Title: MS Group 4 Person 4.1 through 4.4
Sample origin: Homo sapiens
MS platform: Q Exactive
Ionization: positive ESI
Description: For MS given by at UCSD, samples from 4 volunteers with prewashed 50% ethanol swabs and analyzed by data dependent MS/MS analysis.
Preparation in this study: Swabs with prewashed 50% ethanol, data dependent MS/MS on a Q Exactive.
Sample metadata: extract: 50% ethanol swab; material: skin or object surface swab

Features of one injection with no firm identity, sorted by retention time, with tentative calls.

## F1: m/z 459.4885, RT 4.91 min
strong (>30%): 230.248 [C14H32NO+] 119.086
medium (5-30%): 231.251 135.080
weak (<5%): 120.089 107.086 415.211 125.096 281.138 212.237 129.055 95.086 83.050 99.044 81.070 133.101 97.101 125.060 109.102 93.070 97.065 227.127 147.065 109.065 136.084 111.044
ID: Ion formula probably C28H63N2O2+. (p = 0.68)

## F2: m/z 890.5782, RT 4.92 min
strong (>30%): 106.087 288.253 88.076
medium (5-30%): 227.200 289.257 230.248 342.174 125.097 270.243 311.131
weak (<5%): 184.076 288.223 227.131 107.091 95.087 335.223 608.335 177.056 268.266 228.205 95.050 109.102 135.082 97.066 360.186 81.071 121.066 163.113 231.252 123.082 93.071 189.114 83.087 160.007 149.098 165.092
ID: By mass alone: 106.087 C4H12NO2+, 88.076 C4H10NO+.

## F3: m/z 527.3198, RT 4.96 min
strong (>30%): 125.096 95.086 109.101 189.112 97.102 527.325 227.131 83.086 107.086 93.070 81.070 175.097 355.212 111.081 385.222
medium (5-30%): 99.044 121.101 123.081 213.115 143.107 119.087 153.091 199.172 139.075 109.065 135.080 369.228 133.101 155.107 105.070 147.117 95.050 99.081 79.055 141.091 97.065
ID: By mass alone: 155.107 C9H15O2+, 147.117 C11H15+, 143.107 C8H15O2+, 141.091 C8H13O2+, 135.080 C9H11O+, 133.101 C10H13+, 125.096 C8H13O+, 123.081 C8H11O+, 121.101 C9H13+, 111.081 C7H11O+, 109.101 C8H13+, 109.065 C7H9O+, 107.086 C8H11+, 105.070 C8H9+, 99.081 C6H11O+, 99.044 C5H7O2+, 97.102 C7H13+, 97.065 C6H9O+, 95.086 C7H11+, 95.050 C6H7O+, 93.070 C7H9+, 83.086 C6H11+, 81.070 C6H9+, 79.055 C6H7+.
